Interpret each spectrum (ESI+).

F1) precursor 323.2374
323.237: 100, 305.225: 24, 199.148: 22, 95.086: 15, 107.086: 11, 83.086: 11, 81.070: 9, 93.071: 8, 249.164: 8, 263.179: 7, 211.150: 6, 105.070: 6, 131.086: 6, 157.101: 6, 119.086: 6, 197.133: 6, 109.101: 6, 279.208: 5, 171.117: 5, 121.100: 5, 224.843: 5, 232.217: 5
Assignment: Composition C23H31O+; not identified further. This scan alone may not settle the call. (p = 0.94). tR 268 s.
Possible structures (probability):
  C#CC1(C(C)=O)CCC2C3CCC4CC(=O)CCC4(C)C3CCC21C as [M+H-H2O]+: 0.10
  CC12CCC(=O)CC1CCC1C2CCC2(C)C1CCC21CCCC(=O)O1 as [M+H-2H2O]+: 0.03
  CC12CCC(=O)CC1CCC1C2CCC2(C)C(c3ccoc3)CCC12 as [M+H-H2O]+: 0.03
  Pregnenolone acetate, CC(=O)OC1CCC2(C)C(=CCC3C2CCC2(C)C(C(C)=O)CCC32)C1 as [M+H-2H2O]+: 0.03
  something else: 0.81
Peak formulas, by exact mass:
  81.070: C6H9+
  83.086: C6H11+
  93.071: C7H9+
  95.086: C7H11+
  105.070: C8H9+
  107.086: C8H11+
  109.101: C8H13+
  119.086: C9H11+
  121.100: C9H13+
  131.086: C10H11+
  157.101: C12H13+
  171.117: C13H15+
  197.133: C15H17+
  199.148: C15H19+
  249.164: C19H21+ loss of C4H10O
  263.179: C20H23+ loss of C3H8O
  323.237: C23H31O+ (precursor)

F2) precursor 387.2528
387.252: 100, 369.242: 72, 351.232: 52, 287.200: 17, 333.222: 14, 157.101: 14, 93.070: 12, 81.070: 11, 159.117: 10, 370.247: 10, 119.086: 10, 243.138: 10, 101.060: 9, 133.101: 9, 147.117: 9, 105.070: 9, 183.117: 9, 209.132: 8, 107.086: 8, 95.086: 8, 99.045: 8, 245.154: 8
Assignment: Composition C24H35O4+; not identified further. (p = 0.99). tR 268 s.
Possible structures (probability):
  CC(C=CC(=O)O)C1CCC2C3C(=O)C=C4CC(O)CCC4(C)C3CCC12C as [M+H]+ (in silico): 0.11
  3,12-Dioxo-5beta-chol-8(14)-en-24-oic Acid, CC(CCC(=O)O)C1CCC2=C3CCC4CC(=O)CCC4(C)C3CC(=O)C21C as [M+H]+: 0.05
  CC(C=CC(=O)O)C1CCC2C3CC(=O)C4CC(=O)CCC4(C)C3CCC12C as [M+H]+ (in silico): 0.04
  2beta,3beta-Dihydroxy-6-oxo-5alpha-chol-7-en-24-oic acid, CC(CCC(=O)O)C1CCC2C3=CC(=O)C4CC(O)C(O)CC4(C)C3CCC21C as [M+H-H2O]+: 0.03
  something else: 0.77
Peak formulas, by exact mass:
  81.070: C6H9+
  93.070: C7H9+
  95.086: C7H11+
  99.045: C5H7O2+
  101.060: C5H9O2+
  105.070: C8H9+
  107.086: C8H11+
  119.086: C9H11+
  133.101: C10H13+
  147.117: C11H15+
  157.101: C12H13+
  159.117: C12H15+
  183.117: C14H15+
  209.132: C16H17+
  243.138: C16H19O2+
  245.154: C16H21O2+
  287.200: C19H27O2+
  333.222: C24H29O+ loss of 3 H2O
  351.232: C24H31O2+ loss of 2 H2O
  387.252: C24H35O4+ (precursor)

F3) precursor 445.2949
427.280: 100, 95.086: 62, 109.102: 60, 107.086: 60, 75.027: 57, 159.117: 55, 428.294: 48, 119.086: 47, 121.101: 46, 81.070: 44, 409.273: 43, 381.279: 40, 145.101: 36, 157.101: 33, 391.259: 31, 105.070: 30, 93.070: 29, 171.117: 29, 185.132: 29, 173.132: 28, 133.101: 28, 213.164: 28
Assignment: Composition C27H41O5+; not identified further. (p = 0.99). tR 268 s.
Peak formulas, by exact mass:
  81.070: C6H9+
  93.070: C7H9+
  95.086: C7H11+
  105.070: C8H9+
  107.086: C8H11+
  109.102: C8H13+
  119.086: C9H11+
  121.101: C9H13+
  133.101: C10H13+
  145.101: C11H13+
  157.101: C12H13+
  159.117: C12H15+
  171.117: C13H15+
  173.132: C13H17+
  185.132: C14H17+
  213.164: C16H21+
  381.279: C26H37O2+ loss of CH2O2 + H2O
  409.273: C27H37O3+ loss of 2 H2O

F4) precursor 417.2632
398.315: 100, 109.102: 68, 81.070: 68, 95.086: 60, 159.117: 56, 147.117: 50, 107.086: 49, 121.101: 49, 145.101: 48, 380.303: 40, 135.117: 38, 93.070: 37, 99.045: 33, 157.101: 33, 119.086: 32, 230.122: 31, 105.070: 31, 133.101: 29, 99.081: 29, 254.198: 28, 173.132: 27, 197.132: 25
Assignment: Composition C25H37O5+; not identified further. (p = 1.00). tR 270 s.
Possible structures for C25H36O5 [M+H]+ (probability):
  Pregnenolone succinate, CC(=O)C1CCC2C3CC=C4CC(OC(=O)CCC(=O)O)CCC4(C)C3CCC12C: 0.41
  3alpha-Angeloyloxypterokaurene L3, C=C1CC23CCC4C(C)(C(=O)O)C(OC(=O)C(C)=CC)CCC4(C)C2(O)CCC1C3: 0.07
  CC(=O)OC1CCC2(C)C(=CCC3C2CCC2(C)C3CC3OC32C(C)OC(C)=O)C1: 0.06
  CC(=O)OC1C=C2CCC3C(CCC4(C)C3CCC4(OC(C)=O)C(C)=O)C2(C)CC1: 0.03
  something else: 0.43
Peak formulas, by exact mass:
  81.070: C6H9+
  93.070: C7H9+
  95.086: C7H11+
  99.045: C5H7O2+
  99.081: C6H11O+
  105.070: C8H9+
  107.086: C8H11+
  109.102: C8H13+
  119.086: C9H11+
  121.101: C9H13+
  133.101: C10H13+
  135.117: C10H15+
  145.101: C11H13+
  147.117: C11H15+
  157.101: C12H13+
  159.117: C12H15+
  173.132: C13H17+
  197.132: C15H17+

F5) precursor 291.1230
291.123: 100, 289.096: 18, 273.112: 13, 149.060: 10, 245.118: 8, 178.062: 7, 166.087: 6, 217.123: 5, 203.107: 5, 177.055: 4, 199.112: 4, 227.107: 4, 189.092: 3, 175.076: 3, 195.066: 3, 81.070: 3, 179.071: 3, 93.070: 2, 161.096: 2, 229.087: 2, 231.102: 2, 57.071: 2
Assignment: Likely metal adduct ion. (p = 0.51). tR 270 s.

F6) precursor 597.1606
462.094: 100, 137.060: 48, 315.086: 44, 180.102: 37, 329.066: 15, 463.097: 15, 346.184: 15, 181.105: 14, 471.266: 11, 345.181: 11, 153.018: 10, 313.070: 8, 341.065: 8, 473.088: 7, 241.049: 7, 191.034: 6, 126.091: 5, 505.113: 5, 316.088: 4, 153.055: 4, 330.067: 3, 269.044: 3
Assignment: Likely formula C30H28O13 ([M+H]+, ion C30H29O13+). This scan alone may not settle the call. (p = 0.79). tR 272 s.
Peak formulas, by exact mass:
  137.060: C8H9O2+
  153.018: C7H5O4+
  191.034: C10H7O4+
  241.049: C14H9O4+
  313.070: C17H13O6+
  329.066: C17H13O7+
  341.065: C18H13O7+
  462.094: C25H18O9+•
  505.113: C27H21O10+ loss of C3H8O3

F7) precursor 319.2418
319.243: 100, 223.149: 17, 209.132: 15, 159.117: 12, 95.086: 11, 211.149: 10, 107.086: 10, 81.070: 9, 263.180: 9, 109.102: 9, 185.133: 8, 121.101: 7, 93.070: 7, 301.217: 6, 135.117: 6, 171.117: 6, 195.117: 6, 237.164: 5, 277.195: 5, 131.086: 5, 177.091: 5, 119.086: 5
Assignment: Ion formula probably C24H31+. This scan alone may not settle the call. (p = 0.72). tR 272 s.
Peak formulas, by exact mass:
  81.070: C6H9+
  93.070: C7H9+
  95.086: C7H11+
  107.086: C8H11+
  109.102: C8H13+
  119.086: C9H11+
  121.101: C9H13+
  131.086: C10H11+
  135.117: C10H15+
  159.117: C12H15+
  171.117: C13H15+
  185.133: C14H17+
  195.117: C15H15+
  209.132: C16H17+
  211.149: C16H19+
  223.149: C17H19+ loss of C7H12
  237.164: C18H21+ loss of C6H10
  263.180: C20H23+ loss of C4H8
  277.195: C21H25+ loss of C3H6
  319.243: C24H31+ (precursor)

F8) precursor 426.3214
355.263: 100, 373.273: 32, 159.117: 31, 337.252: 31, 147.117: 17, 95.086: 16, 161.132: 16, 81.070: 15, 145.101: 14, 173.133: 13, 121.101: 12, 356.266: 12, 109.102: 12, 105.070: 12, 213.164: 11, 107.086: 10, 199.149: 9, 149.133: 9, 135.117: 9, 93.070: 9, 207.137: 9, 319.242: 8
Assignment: [M+NH4]+ of C24H40O5, probably Muricholic acid, CC(CCC(=O)O)C1CCC2C3C(O)C(O)C4CC(O)CCC4(C)C3CCC12C. Likely class: Steroids and steroid derivatives. (p = 0.72). tR 273 s.
Possible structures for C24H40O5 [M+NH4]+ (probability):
  Muricholic acid, CC(CCC(=O)O)C1CCC2C3C(O)C(O)C4CC(O)CCC4(C)C3CCC12C: 0.72
  CC(CCC(=O)O)C1CCC2C3C(O)CC4CC(O)CCC4(C)C3C(O)CC12C: 0.05
  something else: 0.23
Peak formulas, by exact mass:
  81.070: C6H9+
  93.070: C7H9+
  95.086: C7H11+
  105.070: C8H9+
  107.086: C8H11+
  109.102: C8H13+
  121.101: C9H13+
  135.117: C10H15+
  145.101: C11H13+
  147.117: C11H15+
  149.133: C11H17+
  159.117: C12H15+
  161.132: C12H17+
  173.133: C13H17+
  199.149: C15H19+
  213.164: C16H21+
  337.252: C24H33O+ loss of H11NO4
  355.263: C24H35O2+ loss of H9NO3
  373.273: C24H37O3+ loss of 2 H2O + NH3

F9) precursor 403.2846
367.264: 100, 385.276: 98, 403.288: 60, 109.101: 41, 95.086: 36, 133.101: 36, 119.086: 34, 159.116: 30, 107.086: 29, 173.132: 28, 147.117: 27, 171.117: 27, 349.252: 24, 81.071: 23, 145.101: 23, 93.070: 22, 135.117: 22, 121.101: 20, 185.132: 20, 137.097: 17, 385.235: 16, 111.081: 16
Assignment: Neutral losses: 2 H2O to 367.264. Small ions: 173.132 C13H17+, 171.117 C13H15+, 147.117 C11H15+, 145.101 C11H13+, 137.097 C9H13O+, 135.117 C10H15+, 133.101 C10H13+, 121.101 C9H13+, 119.086 C9H11+, 111.081 C7H11O+, 109.101 C8H13+, 107.086 C8H11+, 95.086 C7H11+, 93.070 C7H9+, 81.071 C6H9+. tR 273 s.

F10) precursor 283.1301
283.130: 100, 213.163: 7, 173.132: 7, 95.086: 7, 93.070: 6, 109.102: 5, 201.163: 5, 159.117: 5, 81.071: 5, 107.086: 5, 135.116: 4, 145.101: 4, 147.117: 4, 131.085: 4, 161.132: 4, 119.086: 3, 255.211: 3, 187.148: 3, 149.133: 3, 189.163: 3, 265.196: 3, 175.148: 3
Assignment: Ion formula probably C16H20NaO3+. Another ion of the same compound would help confirm this. (p = 0.83). tR 273 s.
Peak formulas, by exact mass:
  81.071: C6H9+
  93.070: C7H9+
  95.086: C7H11+
  107.086: C8H11+
  109.102: C8H13+
  119.086: C9H11+
  131.085: C10H11+
  135.116: C10H15+
  145.101: C11H13+
  147.117: C11H15+
  149.133: C11H17+
  159.117: C12H15+
  161.132: C12H17+
  173.132: C13H17+
  175.148: C13H19+
  187.148: C14H19+ loss of C2HNaO3
  283.130: C16H20NaO3+ (precursor)

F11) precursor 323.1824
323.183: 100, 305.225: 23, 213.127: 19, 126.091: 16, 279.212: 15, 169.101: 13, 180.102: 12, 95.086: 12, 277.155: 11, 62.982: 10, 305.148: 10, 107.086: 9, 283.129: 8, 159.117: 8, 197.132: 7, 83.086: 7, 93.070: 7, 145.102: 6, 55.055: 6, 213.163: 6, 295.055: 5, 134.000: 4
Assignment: Small ions: 159.117 C12H15+, 145.102 C11H13+, 126.091 C7H12NO+, 107.086 C8H11+, 93.070 C7H9+. tR 274 s.

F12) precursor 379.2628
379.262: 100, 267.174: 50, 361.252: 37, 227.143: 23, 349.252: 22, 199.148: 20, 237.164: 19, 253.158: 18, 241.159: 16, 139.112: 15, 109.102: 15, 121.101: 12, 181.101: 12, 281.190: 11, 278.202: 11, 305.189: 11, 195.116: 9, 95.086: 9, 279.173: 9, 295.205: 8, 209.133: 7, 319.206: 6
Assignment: Neutral losses: H2O to 361.252, CH2O to 349.252. Small ions: 139.112 C9H15O+, 121.101 C9H13+, 109.102 C8H13+, 95.086 C7H11+. tR 276 s.

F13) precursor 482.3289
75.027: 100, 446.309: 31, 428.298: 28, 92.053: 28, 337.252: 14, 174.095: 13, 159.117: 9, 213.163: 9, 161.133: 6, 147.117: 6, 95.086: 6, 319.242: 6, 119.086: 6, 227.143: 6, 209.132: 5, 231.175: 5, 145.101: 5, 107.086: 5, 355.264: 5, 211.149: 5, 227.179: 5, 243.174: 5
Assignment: [M+H]+ of C27H47NO4S; a weak lead is CSCCNC(=O)CCC(C)C1CCC2C3C(O)CC4CC(O)CCC4(C)C3CC(O)C12C or something close to it. (p = 0.52). tR 276 s.
Possible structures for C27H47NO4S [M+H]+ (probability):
  CSCCNC(=O)CCC(C)C1CCC2C3C(O)CC4CC(O)CCC4(C)C3CC(O)C12C: 0.37
  CSCCNC(=O)CCC(C)C1CCC2C3C(O)C(O)C4CC(O)CCC4(C)C3CCC12C: 0.14
  CSCCNC(=O)CCC(C)C1C(O)CC2C3C(O)CC4CC(O)CCC4(C)C3CCC21C (in silico): 0.03
  something else: 0.46
Peak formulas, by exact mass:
  75.027: C3H7S+
  92.053: C3H10NS+
  95.086: C7H11+
  107.086: C8H11+
  119.086: C9H11+
  145.101: C11H13+
  147.117: C11H15+
  159.117: C12H15+
  161.133: C12H17+
  174.095: C8H16NOS+
  209.132: C16H17+
  211.149: C16H19+
  227.143: C16H19O+
  227.179: C17H23+
  231.175: C16H23O+
  243.174: C17H23O+
  319.242: C24H31+
  337.252: C24H33O+
  355.264: C24H35O2+
  428.298: C27H42NOS+ loss of 3 H2O
  446.309: C27H44NO2S+ loss of 2 H2O

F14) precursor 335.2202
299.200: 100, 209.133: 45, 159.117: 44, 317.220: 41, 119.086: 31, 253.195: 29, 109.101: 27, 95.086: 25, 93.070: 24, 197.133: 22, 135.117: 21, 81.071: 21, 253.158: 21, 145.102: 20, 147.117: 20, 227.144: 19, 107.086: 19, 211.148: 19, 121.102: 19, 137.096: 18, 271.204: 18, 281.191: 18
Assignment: Likely formula C20H30O4 ([M+H]+, ion C20H31O4+). (p = 0.85). tR 277 s.
Peak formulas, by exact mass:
  81.071: C6H9+
  93.070: C7H9+
  95.086: C7H11+
  107.086: C8H11+
  109.101: C8H13+
  119.086: C9H11+
  121.102: C9H13+
  135.117: C10H15+
  137.096: C9H13O+
  145.102: C11H13+
  147.117: C11H15+
  159.117: C12H15+
  253.158: C18H21O+ loss of C2H10O3
  253.195: C19H25+ loss of CH6O4
  281.191: C20H25O+ loss of 3 H2O
  299.200: C20H27O2+ loss of 2 H2O

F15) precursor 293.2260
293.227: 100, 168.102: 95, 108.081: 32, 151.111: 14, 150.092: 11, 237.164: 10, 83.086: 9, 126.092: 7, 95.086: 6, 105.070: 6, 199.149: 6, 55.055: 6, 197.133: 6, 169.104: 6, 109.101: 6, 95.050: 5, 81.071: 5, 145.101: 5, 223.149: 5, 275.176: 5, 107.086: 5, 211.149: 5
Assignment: Ion formula probably C22H29+. Another ion of the same compound would help confirm this. Much of the strong signal is not assigned to this ion. tR 277 s.

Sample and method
Sample origin: Rattus norvegicus
Mass spectrometer: Q Exactive
Preparation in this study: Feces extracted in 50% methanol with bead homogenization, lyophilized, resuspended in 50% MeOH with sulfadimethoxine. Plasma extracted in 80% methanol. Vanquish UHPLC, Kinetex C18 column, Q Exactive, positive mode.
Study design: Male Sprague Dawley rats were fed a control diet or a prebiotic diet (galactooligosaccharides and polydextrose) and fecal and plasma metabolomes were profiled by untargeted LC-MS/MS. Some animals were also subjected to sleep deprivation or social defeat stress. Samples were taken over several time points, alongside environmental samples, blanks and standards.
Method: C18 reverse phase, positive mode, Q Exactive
Material: feces
Time: time point 3
Extract: methanol-water methanol-water (1:1)
Latitude and longitude as deposited: 42.06 N, 87.67 W
Strain: Sprague Dawley
Treatment: prebiotic diet (GOS and polydextrose)
Sleep: sleep deprivation
Project: ONR Primary - Stool and Plasma
Keywords: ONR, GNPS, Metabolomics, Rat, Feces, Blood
